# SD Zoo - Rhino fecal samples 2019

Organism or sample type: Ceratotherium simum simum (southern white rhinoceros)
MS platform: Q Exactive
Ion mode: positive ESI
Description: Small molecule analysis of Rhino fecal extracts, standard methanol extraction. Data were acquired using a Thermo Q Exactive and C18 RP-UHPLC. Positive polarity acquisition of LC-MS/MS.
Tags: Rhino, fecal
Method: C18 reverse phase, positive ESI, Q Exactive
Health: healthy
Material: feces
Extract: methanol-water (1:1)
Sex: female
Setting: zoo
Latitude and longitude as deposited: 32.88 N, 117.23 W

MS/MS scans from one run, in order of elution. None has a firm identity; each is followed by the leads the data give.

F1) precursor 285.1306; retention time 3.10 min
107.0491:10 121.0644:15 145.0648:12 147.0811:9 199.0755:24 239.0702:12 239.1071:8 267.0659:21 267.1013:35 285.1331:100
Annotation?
Reads as calcium adduct ion (CaC12H25N2OS+). Estimated probability 0.51.

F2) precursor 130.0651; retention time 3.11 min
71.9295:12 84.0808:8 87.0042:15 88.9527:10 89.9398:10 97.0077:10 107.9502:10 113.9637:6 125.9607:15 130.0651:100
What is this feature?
Best ion formula, uncertain: C9H8N+.

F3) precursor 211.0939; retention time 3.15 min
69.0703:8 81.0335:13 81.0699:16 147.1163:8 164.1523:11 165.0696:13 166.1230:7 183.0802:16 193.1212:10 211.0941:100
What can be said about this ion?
Best ion formula, uncertain: C9H16NaO4+. This scan alone may not settle the call.

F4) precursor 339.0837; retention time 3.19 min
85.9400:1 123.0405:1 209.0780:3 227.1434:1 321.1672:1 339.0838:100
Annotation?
Best ion formula, uncertain: C17H16NaO6+. This scan alone may not settle the call.

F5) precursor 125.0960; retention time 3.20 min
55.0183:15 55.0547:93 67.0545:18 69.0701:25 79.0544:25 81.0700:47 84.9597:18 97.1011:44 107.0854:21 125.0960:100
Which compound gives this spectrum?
Likely formula C8H12O ([M+H]+, ion C8H13O+). Estimated probability 0.79.
Fragment ions: 55.0183 C3H3O+ (loss of C5H10); 55.0547 C4H7+ (loss of C4H6O); 67.0545 C5H7+ (loss of C3H6O); 69.0701 C5H9+ (loss of C3H4O); 79.0544 C6H7+ (loss of C2H6O); 81.0700 C6H9+ (loss of C2H4O); 97.1011 C7H13+ (loss of CO); 107.0854 C8H11+ (loss of H2O); 125.0960 precursor

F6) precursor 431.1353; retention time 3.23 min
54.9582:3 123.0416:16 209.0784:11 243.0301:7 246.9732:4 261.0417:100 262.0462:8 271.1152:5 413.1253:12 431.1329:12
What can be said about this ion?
Mass differences fit H2O to 413.1253. Formula candidates: C18H24N4NaO5S+, score 0.09.

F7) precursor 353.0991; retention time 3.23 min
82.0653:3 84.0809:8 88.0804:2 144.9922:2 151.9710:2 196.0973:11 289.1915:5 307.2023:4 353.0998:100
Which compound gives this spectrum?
Fragments with one fitting formula: 84.0809 C5H10N+, 82.0653 C5H8N+. Commonly read as 84.0809 (lysine or pipecolate immonium), though other structures fit.

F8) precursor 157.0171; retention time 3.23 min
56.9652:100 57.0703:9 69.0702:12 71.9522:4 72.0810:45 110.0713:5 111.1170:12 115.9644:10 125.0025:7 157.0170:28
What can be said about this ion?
Reads as inorganic or metal-containing ion. This scan alone may not settle the call. Estimated probability 0.78.

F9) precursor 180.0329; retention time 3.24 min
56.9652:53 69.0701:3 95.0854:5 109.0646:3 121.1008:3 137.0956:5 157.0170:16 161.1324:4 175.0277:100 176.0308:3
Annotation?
Reads as calcium adduct ion (CaC7H10NO2+). Estimated probability 0.60.

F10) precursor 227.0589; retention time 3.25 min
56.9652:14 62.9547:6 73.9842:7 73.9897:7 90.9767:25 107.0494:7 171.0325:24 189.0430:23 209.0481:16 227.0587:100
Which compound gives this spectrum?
Reads as metal adduct ion. This scan alone may not settle the call. Estimated probability 0.95.

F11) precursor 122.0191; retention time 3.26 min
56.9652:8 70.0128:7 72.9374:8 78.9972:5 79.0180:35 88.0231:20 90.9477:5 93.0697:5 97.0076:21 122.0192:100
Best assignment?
No confident match or formula.

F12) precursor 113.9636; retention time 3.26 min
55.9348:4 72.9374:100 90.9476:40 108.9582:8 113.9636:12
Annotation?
Reads as iron adduct ion (FeC2H4NO+). Estimated probability 0.97.

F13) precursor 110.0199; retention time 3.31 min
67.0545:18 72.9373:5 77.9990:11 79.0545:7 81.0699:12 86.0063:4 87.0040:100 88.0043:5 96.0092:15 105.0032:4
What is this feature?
Reads as magnesium adduct ion (MgC2H4N3O+). This scan alone may not settle the call. Estimated probability 0.90.

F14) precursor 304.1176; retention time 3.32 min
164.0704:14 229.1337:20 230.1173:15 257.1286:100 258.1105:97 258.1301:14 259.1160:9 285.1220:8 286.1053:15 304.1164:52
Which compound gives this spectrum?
Mass differences fit C2H2O3 to 230.1173.

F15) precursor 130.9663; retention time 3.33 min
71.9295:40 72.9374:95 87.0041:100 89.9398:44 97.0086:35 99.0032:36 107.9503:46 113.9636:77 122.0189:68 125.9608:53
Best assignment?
Reads as iron adduct ion (FeC2H5NO2+). Estimated probability 0.97.

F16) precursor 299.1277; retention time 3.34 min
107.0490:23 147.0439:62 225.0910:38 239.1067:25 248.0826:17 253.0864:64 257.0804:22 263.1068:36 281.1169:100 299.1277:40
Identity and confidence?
Likely Enterolactone, O=C1OCC(Cc2cccc(O)c2)C1Cc1cccc(O)c1 (C18H18O4, [M+H]+). Estimated probability 0.72.
Fragment ions: 107.0490 C7H7O+; 147.0439 C9H7O2+; 225.0910 C15H13O2+ (loss of C3H6O2); 239.1067 C16H15O2+ (loss of C2H4O2); 248.0826 C17H12O2+•; 253.0864 C16H13O3+ (loss of C2H6O); 257.0804 C15H13O4+ (loss of C3H6); 263.1068 C18H15O2+ (loss of 2 H2O); 281.1169 C18H17O3+ (loss of H2O); 299.1277 precursor
Structure candidates for C18H18O4 [M+H]+, most likely first: Enterolactone, O=C1OCC(Cc2cccc(O)c2)C1Cc1cccc(O)c1: 0.72; not listed: 0.28

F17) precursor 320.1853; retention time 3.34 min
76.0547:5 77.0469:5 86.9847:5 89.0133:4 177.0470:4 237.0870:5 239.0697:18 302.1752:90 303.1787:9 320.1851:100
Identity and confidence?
Likely formula C18H25NO4 ([M+H]+, ion C18H26NO4+). Estimated probability 0.72.
Fragment ions: 302.1752 C18H24NO3+ (loss of H2O); 320.1851 precursor

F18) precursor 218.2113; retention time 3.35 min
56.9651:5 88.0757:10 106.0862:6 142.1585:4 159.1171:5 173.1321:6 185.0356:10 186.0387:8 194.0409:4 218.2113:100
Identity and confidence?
Composition C12H28NO2+; not identified further.

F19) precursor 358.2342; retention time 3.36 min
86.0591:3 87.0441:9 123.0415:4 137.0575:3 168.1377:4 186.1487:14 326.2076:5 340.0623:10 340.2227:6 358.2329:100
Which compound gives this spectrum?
Best ion formula, uncertain: C17H32N3O5+. This scan alone may not settle the call. Estimated probability 0.79.
Fragment ions: 86.0591 C4H8NO+; 87.0441 C4H7O2+; 137.0575 C6H7N3O+•; 168.1377 C10H18NO+; 186.1487 C10H20NO2+; 326.2076 C16H28N3O4+ (loss of CH4O); 340.2227 C17H30N3O4+ (loss of H2O); 358.2329 precursor

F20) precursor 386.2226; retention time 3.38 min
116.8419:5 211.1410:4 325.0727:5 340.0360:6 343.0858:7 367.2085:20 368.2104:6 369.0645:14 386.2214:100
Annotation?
Best ion formula, uncertain: C25H28N3O+. This scan alone may not settle the call.

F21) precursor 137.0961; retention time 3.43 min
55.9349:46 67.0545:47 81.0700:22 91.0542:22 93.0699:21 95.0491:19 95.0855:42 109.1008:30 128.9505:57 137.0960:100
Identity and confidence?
Composition C9H13O+; not identified further. Estimated probability 1.00.
Fragment ions: 67.0545 C5H7+ (loss of C4H6O); 81.0700 C6H9+ (loss of C3H4O); 91.0542 C7H7+ (loss of C2H6O); 93.0699 C7H9+ (loss of C2H4O); 95.0491 C6H7O+ (loss of C3H6); 95.0855 C7H11+ (loss of C2H2O); 109.1008 C8H13+ (loss of CO); 137.0960 precursor

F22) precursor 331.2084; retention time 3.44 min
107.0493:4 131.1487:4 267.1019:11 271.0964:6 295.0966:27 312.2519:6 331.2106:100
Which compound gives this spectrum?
Composition C15H32NaO6+; not identified further. This ion alone may not settle the call.

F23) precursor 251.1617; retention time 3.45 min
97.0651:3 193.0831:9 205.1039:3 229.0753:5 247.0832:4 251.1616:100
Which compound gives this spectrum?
Composition C13H24NaO3+; not identified further. This scan alone may not settle the call.

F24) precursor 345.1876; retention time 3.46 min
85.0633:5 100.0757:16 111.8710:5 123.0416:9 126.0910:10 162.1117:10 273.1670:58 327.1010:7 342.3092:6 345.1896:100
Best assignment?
[M+Na]+ of C15H30O7; best candidate, uncertain: CCCCOCCOCCOCCOCCOCCC(=O)O. This scan alone may not settle the call. Estimated probability 0.62.
Fragment ions: 123.0416 C5H8NaO2+; 273.1670 C12H26NaO5+ (loss of C3H4O2); 345.1896 precursor
Structure candidates for C15H30O7 [M+Na]+, most likely first: CCCCOCCOCCOCCOCCOCCC(=O)O: 0.62; not listed: 0.38

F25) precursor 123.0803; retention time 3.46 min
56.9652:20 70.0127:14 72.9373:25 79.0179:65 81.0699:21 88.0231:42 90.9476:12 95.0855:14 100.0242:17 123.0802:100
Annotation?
Likely formula C8H10O ([M+H]+, ion C8H11O+).

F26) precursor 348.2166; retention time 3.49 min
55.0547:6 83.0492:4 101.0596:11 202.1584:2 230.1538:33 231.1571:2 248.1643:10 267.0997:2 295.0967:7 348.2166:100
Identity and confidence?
Best ion formula, uncertain: C20H30NO4+. Estimated probability 0.89.
Fragment ions: 55.0547 C4H7+; 83.0492 C5H7O+; 101.0596 C5H9O2+; 202.1584 C14H20N+; 230.1538 C15H20NO+; 248.1643 C15H22NO2+; 348.2166 precursor
Structure candidates for C20H30NO4 [M]+, most likely first: O=C(O)CCCCCCCC=Cc1cccc[n+]1CCCCC(=O)O (in silico): 0.13; O=C(O)CCCCCCCC=Cc1ccc[n+](CCCCC(=O)O)c1 (in silico): 0.04; not listed: 0.83

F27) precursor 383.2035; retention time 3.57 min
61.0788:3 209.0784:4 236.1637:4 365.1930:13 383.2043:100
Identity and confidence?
Best ion formula, uncertain: C18H32NaO7+. Estimated probability 0.81.
Fragment ions: 209.0784 C9H14NaO4+; 365.1930 C18H30NaO6+ (loss of H2O); 383.2043 precursor

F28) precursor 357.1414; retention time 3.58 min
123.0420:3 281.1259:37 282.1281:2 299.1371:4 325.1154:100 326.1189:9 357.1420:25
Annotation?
Likely formula C17H22N2O5 ([M+Na]+, ion C17H22N2NaO5+). Likely class: Carboxylic acids and derivatives. Estimated probability 0.80.
Fragment ions: 281.1259 C15H18N2NaO2+ (loss of C2H4O3); 299.1371 C15H20N2NaO3+ (loss of C2H2O2); 325.1154 C16H18N2NaO4+ (loss of CH4O); 357.1420 precursor

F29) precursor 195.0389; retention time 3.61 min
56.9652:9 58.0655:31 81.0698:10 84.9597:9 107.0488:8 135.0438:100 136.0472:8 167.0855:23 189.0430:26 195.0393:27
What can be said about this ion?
Not annotated.

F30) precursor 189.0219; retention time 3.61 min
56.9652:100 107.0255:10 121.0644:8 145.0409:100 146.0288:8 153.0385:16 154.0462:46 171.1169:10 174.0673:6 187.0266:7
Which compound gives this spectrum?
Unassigned.

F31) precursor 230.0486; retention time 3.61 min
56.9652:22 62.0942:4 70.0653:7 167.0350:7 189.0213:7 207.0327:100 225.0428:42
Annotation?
Reads as siloxane background ion. Estimated probability 0.95.

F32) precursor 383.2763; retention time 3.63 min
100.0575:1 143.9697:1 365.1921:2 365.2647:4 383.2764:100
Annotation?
Best ion formula, uncertain: C20H40NaO5+. This scan alone may not settle the call.

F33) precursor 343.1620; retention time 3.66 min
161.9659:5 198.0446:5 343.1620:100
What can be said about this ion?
Best ion formula, uncertain: C17H24N2NaO4+. This scan alone may not settle the call.

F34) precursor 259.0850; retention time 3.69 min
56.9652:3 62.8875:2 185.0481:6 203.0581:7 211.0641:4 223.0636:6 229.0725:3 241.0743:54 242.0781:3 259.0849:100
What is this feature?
Reads as metal adduct ion. Estimated probability 0.90.
